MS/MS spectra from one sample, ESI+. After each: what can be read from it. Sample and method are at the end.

{"spectrum_id": "F1", "z": "1+", "parent_mz": 115.0862, "mass": [56.0497,58.0654,87.0916,115.0865], "ab": [28,225,141,1000], "assignment": ["C3H6N+ loss of C2H5NO","C3H8N+ loss of C2H3NO","C4H11N2+ loss of CO","C5H11N2O+ precursor"]}
Assignment: Tentatively 1,3-Dimethyl-2-imidazolidinone, CN1CCN(C)C1=O (C5H10N2O, [M+H]+). Retention 3.5 min.
Ranked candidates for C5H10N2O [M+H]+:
1,3-Dimethyl-2-imidazolidinone, CN1CCN(C)C1=O (0.68)
1-methylpiperazin-2-one, CN1CCNCC1=O (0.07)
other (0.25)

{"spectrum_id": "F2", "z": "1+", "parent_mz": 380.2027, "mass": [137.0567,138.0889,148.0755,167.1040,181.0840,187.1437,194.0808,194.1151,209.1259,248.1257,252.1566,266.1355,295.1513,380.2049], "ab": [66,68,60,85,76,147,49,127,301,102,1000,330,23,357], "assignment": ["C6H10NaO2+","C6H13NNaO+","C9H10NO+","C8H16NaO2+","C8H14NaO3+","","C10H12NO3+","C9H17NNaO2+","","C12H19NNaO3+","C12H23NNaO3+","C12H21NNaO4+","","C18H31NNaO6+ precursor"]}
Assignment: Ion formula probably C18H31NNaO6+. Retention 3.5 min.

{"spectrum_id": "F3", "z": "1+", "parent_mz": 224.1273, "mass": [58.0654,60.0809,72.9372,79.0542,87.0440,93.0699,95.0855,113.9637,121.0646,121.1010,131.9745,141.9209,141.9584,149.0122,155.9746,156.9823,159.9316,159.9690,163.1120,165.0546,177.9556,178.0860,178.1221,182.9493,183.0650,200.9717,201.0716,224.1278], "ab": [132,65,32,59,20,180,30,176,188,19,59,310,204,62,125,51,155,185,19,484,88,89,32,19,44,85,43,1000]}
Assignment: Composition C12H18NO3+; not identified further. Retention 3.5 min.

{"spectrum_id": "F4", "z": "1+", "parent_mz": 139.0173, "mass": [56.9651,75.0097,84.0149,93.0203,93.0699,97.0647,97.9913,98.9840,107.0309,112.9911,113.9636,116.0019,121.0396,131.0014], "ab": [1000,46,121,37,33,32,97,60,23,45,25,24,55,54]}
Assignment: Likely calcium adduct ion: CaC4H7N2O+. Retention 3.5 min.

{"spectrum_id": "F5", "z": "1+", "parent_mz": 291.1941, "mass": [69.0699,79.0541,81.0699,93.0700,95.0855,97.1010,105.0699,107.0856,109.0646,119.0856,121.1009,131.0856,133.1009,135.0801,143.0852,145.1011,147.0807,147.1168,149.0118,149.0961,161.0965,175.1116,177.0070,217.1588,249.1095,250.1134,273.1846,291.1949], "ab": [96,116,151,78,104,84,83,111,150,171,100,102,128,167,92,139,138,88,164,128,129,105,234,120,1000,301,260,382], "assignment": ["C5H9+","C6H7+","C6H9+","C7H9+","C7H11+","C7H13+","C8H9+","C8H11+","C7H9O+","C9H11+","C9H13+","C10H11+","C10H13+","C9H11O+","C11H11+","C11H13+","C10H11O+","C11H15+","","C10H13O+","C11H13O+","C12H15O+","","C15H21O+ loss of C3H6O2","","","C18H25O2+ loss of H2O","C18H27O3+ precursor"]}
Assignment: Composition C18H27O3+; not identified further. Retention 3.5 min.

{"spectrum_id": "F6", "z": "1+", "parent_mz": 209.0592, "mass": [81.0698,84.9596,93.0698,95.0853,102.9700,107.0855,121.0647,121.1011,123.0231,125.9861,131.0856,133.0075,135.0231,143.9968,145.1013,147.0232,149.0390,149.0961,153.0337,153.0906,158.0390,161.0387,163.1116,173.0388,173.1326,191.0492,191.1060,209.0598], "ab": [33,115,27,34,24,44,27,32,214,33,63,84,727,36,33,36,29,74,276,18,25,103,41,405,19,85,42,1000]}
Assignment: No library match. Ranked ion formulas (unconfirmed): C14H9O2+ (56% of fragment height). Losses from the precursor: H2O to 191.0492, 2 H2O to 173.0388. Retention 3.6 min.

{"spectrum_id": "F7", "z": "1+", "parent_mz": 639.2993, "mass": [122.0599,126.0915,142.0862,148.0756,174.0554,263.1382,289.1545,289.1859,301.1546,311.1378,315.1335,329.1490,337.1155,355.1279,394.2127,436.2207,468.2135,470.2291,496.2060], "ab": [20,91,363,1000,22,139,304,22,21,56,28,67,20,52,47,23,20,69,41], "assignment": ["","C7H12NO+","C7H12NO2+","C9H10NO+","","C14H19N2O3+","C16H21N2O3+","","","C18H19N2O3+","","C18H21N2O4+","","C19H19N2O5+","C23H28N3O3+","","","C25H32N3O6+","C26H30N3O7+"]}
Assignment: C33H43N4O9+; most likely C33H42N4O9 as [M+H]+. No structure assigned. This scan alone may not settle the call. Retention 3.6 min.

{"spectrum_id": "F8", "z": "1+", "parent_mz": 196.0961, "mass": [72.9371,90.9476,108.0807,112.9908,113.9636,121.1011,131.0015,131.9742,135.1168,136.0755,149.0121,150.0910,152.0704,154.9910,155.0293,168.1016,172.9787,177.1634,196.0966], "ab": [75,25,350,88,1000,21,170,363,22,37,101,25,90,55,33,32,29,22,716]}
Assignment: Ion formula probably C10H14NO3+. This ion alone may not settle the call. Some main peaks are unassigned, so the spectrum may be mixed. Retention 3.6 min.

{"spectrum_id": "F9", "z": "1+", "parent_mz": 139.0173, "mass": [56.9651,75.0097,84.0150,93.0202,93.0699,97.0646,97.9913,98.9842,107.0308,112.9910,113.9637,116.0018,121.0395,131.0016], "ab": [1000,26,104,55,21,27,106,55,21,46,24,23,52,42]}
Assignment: Likely calcium adduct ion: CaC4H7N2O+. Retention 3.6 min.

{"spectrum_id": "F10", "z": "1+", "parent_mz": 115.0862, "mass": [56.0498,58.0654,87.0916,115.0865], "ab": [26,214,143,1000], "assignment": ["C3H6N+ loss of C2H5NO","C3H8N+ loss of C2H3NO","C4H11N2+ loss of CO","C5H11N2O+ precursor"]}
Assignment: Tentatively 1,3-Dimethyl-2-imidazolidinone, CN1CCN(C)C1=O (C5H10N2O, [M+H]+). Retention 3.6 min.
Ranked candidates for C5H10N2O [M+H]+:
1,3-Dimethyl-2-imidazolidinone, CN1CCN(C)C1=O (0.68)
1-methylpiperazin-2-one, CN1CCNCC1=O (0.07)
other (0.25)

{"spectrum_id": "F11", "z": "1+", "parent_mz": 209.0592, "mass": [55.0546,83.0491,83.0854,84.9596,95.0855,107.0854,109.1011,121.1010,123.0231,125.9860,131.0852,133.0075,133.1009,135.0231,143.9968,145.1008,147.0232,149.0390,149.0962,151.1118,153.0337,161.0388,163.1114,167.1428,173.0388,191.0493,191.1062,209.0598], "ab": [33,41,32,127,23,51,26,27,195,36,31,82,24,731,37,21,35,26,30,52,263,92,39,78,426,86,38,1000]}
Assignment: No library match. Ranked ion formulas (unconfirmed): C14H9O2+ (59% of fragment height). Losses from the precursor: H2O to 191.0493, 2 H2O to 173.0388. Low-mass fragments fit 83.0491 C5H7O+. Retention 3.7 min.

{"spectrum_id": "F12", "z": "1+", "parent_mz": 267.1193, "mass": [71.0493,79.0543,81.0700,95.0491,95.0856,99.0441,105.0700,107.0490,107.0857,109.1011,119.0857,121.0645,125.0960,133.0647,133.1010,147.1173,151.0746,153.0553,169.0854,177.0545,203.1428,207.1020,225.1103,231.1381,249.0892,249.1119,249.1479,267.1201], "ab": [65,77,126,39,100,41,36,231,64,106,38,68,40,40,40,36,41,34,35,100,75,38,35,59,35,67,93,1000], "assignment": ["C4H7O+","C6H7+","C6H9+","C6H7O+","C7H11+","C5H7O2+","C8H9+","C7H7O+","C8H11+","C8H13+","C9H11+","C8H9O+","C8H13O+","C9H9O+","C10H13+","C11H15+","C9H11O2+","C8H9O3+","C9H13O3+ loss of C3H7NaO2","","","C12H15O3+ loss of H5NaO2","C10H18NaO4+ loss of C2H2O","","","","","C12H20NaO5+ precursor"]}
Assignment: Ion formula probably C12H20NaO5+. This ion alone may not settle the call. Retention 3.7 min.

{"spectrum_id": "F13", "z": "1+", "parent_mz": 115.0861, "mass": [56.0498,58.0654,87.0916,115.0865], "ab": [27,217,141,1000], "assignment": ["C3H6N+ loss of C2H5NO","C3H8N+ loss of C2H3NO","C4H11N2+ loss of CO","C5H11N2O+ precursor"]}
Assignment: Tentatively 1,3-Dimethyl-2-imidazolidinone, CN1CCN(C)C1=O (C5H10N2O, [M+H]+). Retention 3.7 min.
Ranked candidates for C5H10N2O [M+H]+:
1,3-Dimethyl-2-imidazolidinone, CN1CCN(C)C1=O (0.68)
1-methylpiperazin-2-one, CN1CCNCC1=O (0.07)
other (0.25)

{"spectrum_id": "F14", "z": "1+", "parent_mz": 274.1635, "mass": [60.9181,81.0697,83.0854,85.0646,91.0539,93.0697,95.0853,99.0799,107.0855,109.1010,121.0644,121.1011,131.0854,135.1159,139.0398,145.1010,146.0960,147.0794,159.1164,168.0804,173.1314,219.1373,255.1741,256.1326,259.0977], "ab": [155,997,307,293,252,456,798,199,367,747,221,202,461,311,175,1000,239,314,748,393,237,221,250,764,249], "assignment": ["","C6H9+","C6H11+","C5H9O+","C7H7+","C7H9+","C7H11+","C6H11O+","C8H11+","C8H13+","C8H9O+","C9H13+","C10H11+","C10H15+","C7H7O3+","C11H13+","C10H12N+","C10H11O+","C12H15+","","","","","",""]}
Assignment: Ion formula probably C13H24NO5+. Retention 3.7 min.

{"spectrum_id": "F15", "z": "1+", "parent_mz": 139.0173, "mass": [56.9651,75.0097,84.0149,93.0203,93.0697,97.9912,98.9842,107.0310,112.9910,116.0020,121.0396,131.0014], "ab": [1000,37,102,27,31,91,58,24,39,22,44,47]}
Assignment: Likely calcium adduct ion: CaC4H7N2O+. Retention 3.7 min.

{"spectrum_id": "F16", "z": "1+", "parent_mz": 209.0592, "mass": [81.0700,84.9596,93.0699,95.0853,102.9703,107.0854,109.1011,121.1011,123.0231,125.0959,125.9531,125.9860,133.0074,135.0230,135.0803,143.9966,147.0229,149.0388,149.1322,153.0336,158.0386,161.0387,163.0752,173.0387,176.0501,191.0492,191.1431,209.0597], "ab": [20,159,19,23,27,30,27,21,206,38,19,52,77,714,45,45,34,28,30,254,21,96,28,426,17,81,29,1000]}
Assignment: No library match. Ranked ion formulas (unconfirmed): C14H9O2+ (57% of fragment height). Losses from the precursor: H2O to 191.0492, 2 H2O to 173.0387. Retention 3.8 min.

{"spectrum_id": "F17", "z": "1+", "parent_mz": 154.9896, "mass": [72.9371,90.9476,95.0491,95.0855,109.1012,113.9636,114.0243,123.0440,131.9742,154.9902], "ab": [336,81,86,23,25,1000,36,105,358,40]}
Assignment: Reads as inorganic or metal-containing ion. Retention 3.8 min.

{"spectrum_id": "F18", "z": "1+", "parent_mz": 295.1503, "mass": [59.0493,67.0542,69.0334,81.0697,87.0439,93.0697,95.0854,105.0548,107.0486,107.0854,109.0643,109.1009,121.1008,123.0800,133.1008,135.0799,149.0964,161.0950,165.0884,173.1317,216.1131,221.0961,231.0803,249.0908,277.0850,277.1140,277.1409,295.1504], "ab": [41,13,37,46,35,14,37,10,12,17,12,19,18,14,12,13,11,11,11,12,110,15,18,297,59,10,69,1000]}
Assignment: Ion formula probably C14H24NaO5+. This scan alone may not settle the call. Retention 3.8 min.

{"spectrum_id": "F19", "z": "1+", "parent_mz": 115.0862, "mass": [56.0498,58.0654,87.0916,115.0865], "ab": [28,215,136,1000], "assignment": ["C3H6N+ loss of C2H5NO","C3H8N+ loss of C2H3NO","C4H11N2+ loss of CO","C5H11N2O+ precursor"]}
Assignment: Tentatively 1,3-Dimethyl-2-imidazolidinone, CN1CCN(C)C1=O (C5H10N2O, [M+H]+). Retention 3.8 min.
Ranked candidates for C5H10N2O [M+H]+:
1,3-Dimethyl-2-imidazolidinone, CN1CCN(C)C1=O (0.68)
1-methylpiperazin-2-one, CN1CCNCC1=O (0.07)
other (0.25)

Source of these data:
Organism: Gorilla gorilla
MS platform: Q Exactive
Material: feces
Extract: 50% methanol
Method: LC-MS/MS, Q Exactive, DDA
Dataset: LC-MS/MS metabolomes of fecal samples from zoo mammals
